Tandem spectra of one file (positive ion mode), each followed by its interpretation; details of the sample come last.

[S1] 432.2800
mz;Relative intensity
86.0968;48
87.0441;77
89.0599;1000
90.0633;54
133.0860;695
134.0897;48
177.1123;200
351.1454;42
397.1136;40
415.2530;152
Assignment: Precursor loses NH3 to 415.2530. Fragments: 415.2530 C18H39O10+, 177.1123 C8H17O4+, 133.0860 C6H13O3+, 89.0599 C4H9O2+. [M+NH4]+ of C18H38O10, probably Nonaethylene glycol, OCCOCCOCCOCCOCCOCCOCCOCCOCCO. Likely class: Organooxygen compounds. Retention time: 3.4 min.
Ranked candidates for C18H38O10 [M+NH4]+: Nonaethylene glycol, OCCOCCOCCOCCOCCOCCOCCOCCOCCO (0.85); something else (0.15)

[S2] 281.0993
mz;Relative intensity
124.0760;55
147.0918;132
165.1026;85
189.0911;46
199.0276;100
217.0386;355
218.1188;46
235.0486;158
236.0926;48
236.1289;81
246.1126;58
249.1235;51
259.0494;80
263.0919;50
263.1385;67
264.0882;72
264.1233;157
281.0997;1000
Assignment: Small ions: 165.1026 C9H13N2O+, 147.0918 C9H11N2+, 124.0760 C7H10NO+. Retention time: 3.4 min.

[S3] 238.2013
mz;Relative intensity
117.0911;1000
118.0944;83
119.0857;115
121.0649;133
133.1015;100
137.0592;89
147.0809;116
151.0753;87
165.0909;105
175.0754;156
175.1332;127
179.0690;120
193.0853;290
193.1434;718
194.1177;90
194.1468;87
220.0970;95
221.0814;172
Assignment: Precursor loses C2H7N to 193.1434. Ion formula probably C11H28NO4+. The call may need more than this one scan. Retention time: 3.4 min.

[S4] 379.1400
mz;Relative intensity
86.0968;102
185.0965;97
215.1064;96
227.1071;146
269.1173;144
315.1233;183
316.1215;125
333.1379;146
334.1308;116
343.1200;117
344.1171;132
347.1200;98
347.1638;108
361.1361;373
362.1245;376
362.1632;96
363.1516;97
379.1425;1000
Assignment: Precursor loses 2 H2O to 343.1200, CH2O2 + H2O to 315.1233. Small ions: 86.0968 C5H12N+. Often a marker: 86.0968 (leucine or isoleucine immonium); isomers are possible. Retention time: 3.4 min.

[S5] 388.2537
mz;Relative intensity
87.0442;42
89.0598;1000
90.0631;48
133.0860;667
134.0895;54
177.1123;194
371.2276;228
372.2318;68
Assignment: Precursor loses NH3 to 371.2276. [M+NH4]+ of C16H34O9, probably Octaethylene glycol, OCCOCCOCCOCCOCCOCCOCCOCCO. Likely class: Organooxygen compounds. Retention time: 3.4 min.
Ranked candidates for C16H34O9 [M+NH4]+: Octaethylene glycol, OCCOCCOCCOCCOCCOCCOCCOCCO (0.89); something else (0.11)

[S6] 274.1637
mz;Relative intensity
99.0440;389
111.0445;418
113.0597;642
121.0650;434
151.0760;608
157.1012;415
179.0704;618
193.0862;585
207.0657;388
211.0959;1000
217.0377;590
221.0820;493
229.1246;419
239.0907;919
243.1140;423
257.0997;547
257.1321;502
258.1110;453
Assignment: Small ions: 157.1012 C12H13+, 111.0445 C6H7O2+. Retention time: 3.4 min.

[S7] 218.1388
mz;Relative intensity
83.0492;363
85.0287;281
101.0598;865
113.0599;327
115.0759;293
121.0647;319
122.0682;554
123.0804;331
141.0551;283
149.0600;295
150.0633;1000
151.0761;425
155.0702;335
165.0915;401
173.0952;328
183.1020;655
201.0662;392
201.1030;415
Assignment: Precursor loses H2O + NH3 to 183.1020. Fragments: 183.1020 C10H15O3+, 101.0598 C5H9O2+. The ion is C10H20NO4+. Retention time: 3.4 min.

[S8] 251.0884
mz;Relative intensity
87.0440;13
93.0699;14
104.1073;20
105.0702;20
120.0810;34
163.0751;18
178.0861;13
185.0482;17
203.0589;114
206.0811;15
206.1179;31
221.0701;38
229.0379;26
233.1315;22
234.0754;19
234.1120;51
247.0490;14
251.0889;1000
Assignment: Small ions: 105.0702 C8H9+, 93.0699 C7H9+, 87.0440 C4H7O2+. Retention time: 3.4 min.

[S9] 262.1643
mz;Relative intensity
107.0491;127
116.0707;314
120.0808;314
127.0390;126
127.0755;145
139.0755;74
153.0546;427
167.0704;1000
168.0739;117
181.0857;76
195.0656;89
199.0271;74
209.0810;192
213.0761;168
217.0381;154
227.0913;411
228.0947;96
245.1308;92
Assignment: Ion formula probably C12H24NO5+. Another ion of the same compound would help confirm this. Retention time: 3.4 min.

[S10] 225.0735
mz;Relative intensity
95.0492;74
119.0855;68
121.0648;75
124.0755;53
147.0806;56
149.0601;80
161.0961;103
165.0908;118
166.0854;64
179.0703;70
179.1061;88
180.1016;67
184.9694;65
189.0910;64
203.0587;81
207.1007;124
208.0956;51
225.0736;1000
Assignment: Ion formula probably C9H14NaO5+. The call may need more than this one scan. Retention time: 3.4 min.

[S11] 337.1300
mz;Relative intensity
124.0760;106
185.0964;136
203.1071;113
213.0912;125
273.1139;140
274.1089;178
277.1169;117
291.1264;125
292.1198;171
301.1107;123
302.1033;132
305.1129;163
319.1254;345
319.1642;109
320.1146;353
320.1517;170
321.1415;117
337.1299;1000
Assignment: Precursor loses CH2O2 + H2O to 273.1139. Small ions: 124.0760 C7H10NO+. Retention time: 3.4 min.

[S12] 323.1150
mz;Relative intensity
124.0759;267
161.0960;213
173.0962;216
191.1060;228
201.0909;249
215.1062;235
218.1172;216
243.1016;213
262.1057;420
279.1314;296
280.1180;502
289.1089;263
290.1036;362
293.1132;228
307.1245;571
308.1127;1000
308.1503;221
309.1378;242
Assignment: Small ions: 124.0759 C7H10NO+. Retention time: 3.5 min.

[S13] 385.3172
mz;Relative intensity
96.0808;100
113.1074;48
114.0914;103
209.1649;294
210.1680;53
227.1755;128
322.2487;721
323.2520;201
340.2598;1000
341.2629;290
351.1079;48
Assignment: Precursor loses C2H7N to 340.2598. Small ions: 96.0808 C6H10N+. Tentative formulas, best first: C20H41N4O3+ 0.25. Retention time: 3.5 min.

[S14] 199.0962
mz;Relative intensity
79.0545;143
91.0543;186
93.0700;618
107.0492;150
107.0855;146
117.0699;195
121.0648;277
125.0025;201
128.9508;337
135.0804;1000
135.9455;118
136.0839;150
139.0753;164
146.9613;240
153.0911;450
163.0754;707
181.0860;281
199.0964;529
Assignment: Precursor loses H2O to 181.0860, 2 H2O to 163.0754, CH2O2 to 153.0911, CH2O2 + H2O to 135.0804. Fragment formulas: 163.0754 C10H11O2+, 153.0911 C9H13O2+, 135.0804 C9H11O+, 93.0700 C7H9+. Ion C10H15O4+, likely [M+H]+ of C10H14O4; structure open. Retention time: 3.5 min.

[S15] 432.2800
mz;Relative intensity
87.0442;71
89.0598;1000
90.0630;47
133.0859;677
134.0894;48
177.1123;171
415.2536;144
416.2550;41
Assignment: Precursor loses NH3 to 415.2536. Fragment formulas: 415.2536 C18H39O10+, 177.1123 C8H17O4+, 133.0859 C6H13O3+, 89.0598 C4H9O2+, 87.0442 C4H7O2+. [M+NH4]+ of C18H38O10, probably Nonaethylene glycol, OCCOCCOCCOCCOCCOCCOCCOCCOCCO. Likely class: Organooxygen compounds. Retention time: 3.5 min.
Ranked candidates for C18H38O10 [M+NH4]+: Nonaethylene glycol, OCCOCCOCCOCCOCCOCCOCCOCCOCCO (0.85); something else (0.15)

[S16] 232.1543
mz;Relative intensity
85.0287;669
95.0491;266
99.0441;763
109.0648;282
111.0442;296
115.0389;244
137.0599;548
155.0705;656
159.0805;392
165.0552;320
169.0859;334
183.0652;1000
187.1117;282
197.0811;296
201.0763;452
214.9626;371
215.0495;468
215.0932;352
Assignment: Assigned ions: 99.0441 C5H7O2+, 85.0287 C4H5O2+. Ion C11H22NO4+, likely [M+NH4]+ of C11H18O4; structure open. Retention time: 3.5 min.

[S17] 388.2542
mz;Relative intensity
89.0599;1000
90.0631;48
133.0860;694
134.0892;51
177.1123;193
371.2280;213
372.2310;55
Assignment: Precursor loses NH3 to 371.2280. Main product ions: 133.0860 C6H13O3+, 89.0599 C4H9O2+. [M+NH4]+ of C16H34O9, probably Octaethylene glycol, OCCOCCOCCOCCOCCOCCOCCOCCO. Likely class: Organooxygen compounds. Retention time: 3.5 min.
Ranked candidates for C16H34O9 [M+NH4]+: Octaethylene glycol, OCCOCCOCCOCCOCCOCCOCCOCCO (0.89); something else (0.11)

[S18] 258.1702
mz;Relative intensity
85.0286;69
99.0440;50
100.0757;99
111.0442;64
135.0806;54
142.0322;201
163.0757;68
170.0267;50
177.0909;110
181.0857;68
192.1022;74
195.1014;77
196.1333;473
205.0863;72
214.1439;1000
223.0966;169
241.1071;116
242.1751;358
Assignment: Fragments: 214.1439 C11H20NO3+, 196.1333 C11H18NO2+, 177.0909 C11H13O2+, 100.0757 C5H10NO+. Ion formula probably C13H24NO4+. Retention time: 3.5 min.

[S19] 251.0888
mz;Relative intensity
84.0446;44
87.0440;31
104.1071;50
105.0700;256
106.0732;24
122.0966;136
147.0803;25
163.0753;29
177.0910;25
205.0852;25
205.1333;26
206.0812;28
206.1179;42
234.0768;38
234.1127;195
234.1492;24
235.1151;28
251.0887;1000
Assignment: Small ions: 105.0700 C8H9+, 104.1071 C5H14NO+, 84.0446 C4H6NO+. Often a marker: 104.1071 (choline), 84.0446 (glutamate or glutamine fragment); isomers are possible. Retention time: 3.5 min.

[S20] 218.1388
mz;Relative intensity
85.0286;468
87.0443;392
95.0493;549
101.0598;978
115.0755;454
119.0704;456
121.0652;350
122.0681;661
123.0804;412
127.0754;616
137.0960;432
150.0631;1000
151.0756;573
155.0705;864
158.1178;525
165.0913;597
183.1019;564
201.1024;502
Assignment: Precursor loses H2O + NH3 to 183.1019, C2H4O2 to 158.1178, C3H9NO2 to 127.0754. Fragments: 155.0705 C8H11O3+, 127.0754 C7H11O2+, 101.0598 C5H9O2+. The ion is C10H20NO4+. Retention time: 3.5 min.

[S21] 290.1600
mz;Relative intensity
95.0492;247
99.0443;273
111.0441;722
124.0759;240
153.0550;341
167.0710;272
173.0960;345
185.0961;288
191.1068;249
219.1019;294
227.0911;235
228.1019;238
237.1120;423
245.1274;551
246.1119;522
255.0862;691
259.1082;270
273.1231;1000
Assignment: Ion formula probably C13H24NO6+. The call may need more than this one scan. Retention time: 3.5 min.

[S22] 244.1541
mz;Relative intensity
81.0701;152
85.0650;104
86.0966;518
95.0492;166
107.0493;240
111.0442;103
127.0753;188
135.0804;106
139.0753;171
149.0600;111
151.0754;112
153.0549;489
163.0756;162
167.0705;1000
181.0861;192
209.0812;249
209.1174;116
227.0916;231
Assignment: Precursor loses H2O + NH3 to 209.1174. Peaks explained: 181.0861 C10H13O3+, 167.0705 C9H11O3+, 107.0493 C7H7O+, 86.0966 C5H12N+. Ion formula probably C12H22NO4+. Likely class: Carboxylic acids and derivatives. Retention time: 3.5 min.

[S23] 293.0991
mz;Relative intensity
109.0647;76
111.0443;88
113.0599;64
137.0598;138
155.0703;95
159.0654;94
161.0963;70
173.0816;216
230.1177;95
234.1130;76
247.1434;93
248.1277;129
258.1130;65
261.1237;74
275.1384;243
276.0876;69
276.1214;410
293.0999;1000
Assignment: Small ions: 111.0443 C6H7O2+. Retention time: 3.5 min.

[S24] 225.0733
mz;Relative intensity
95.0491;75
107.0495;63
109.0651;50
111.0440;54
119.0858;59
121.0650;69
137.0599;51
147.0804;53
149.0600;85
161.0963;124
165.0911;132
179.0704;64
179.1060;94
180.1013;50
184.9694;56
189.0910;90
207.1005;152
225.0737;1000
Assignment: Fragment formulas: 149.0600 C9H9O2+, 137.0599 C8H9O2+, 121.0650 C8H9O+, 111.0440 C6H7O2+, 107.0495 C7H7O+, 95.0491 C6H7O+. Ion formula probably C9H14NaO5+. Retention time: 3.5 min.

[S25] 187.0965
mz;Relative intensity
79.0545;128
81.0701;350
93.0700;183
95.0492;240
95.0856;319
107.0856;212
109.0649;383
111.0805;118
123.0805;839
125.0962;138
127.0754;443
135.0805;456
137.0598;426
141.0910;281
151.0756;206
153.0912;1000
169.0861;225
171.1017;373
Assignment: Precursor loses H2O to 169.0861, CH2O2 to 141.0910, C2H4O2 to 127.0754, CH2O2 + H2O to 123.0805. Fragments: 137.0598 C8H9O2+, 127.0754 C7H11O2+, 123.0805 C8H11O+. The ion is C9H15O4+. Retention time: 3.5 min.

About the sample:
Source given for the study: environmental samples
Instrument: Q Exactive
Preparation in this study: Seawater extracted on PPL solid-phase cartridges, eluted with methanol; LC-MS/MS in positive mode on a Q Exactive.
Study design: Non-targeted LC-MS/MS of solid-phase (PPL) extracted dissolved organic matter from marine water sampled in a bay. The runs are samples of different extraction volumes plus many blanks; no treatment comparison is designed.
Method: positive mode
Extract: PPL solid-phase extraction
Material: seawater dissolved organic matter
Project: Marine DOM Hawaii K-Bay Survey
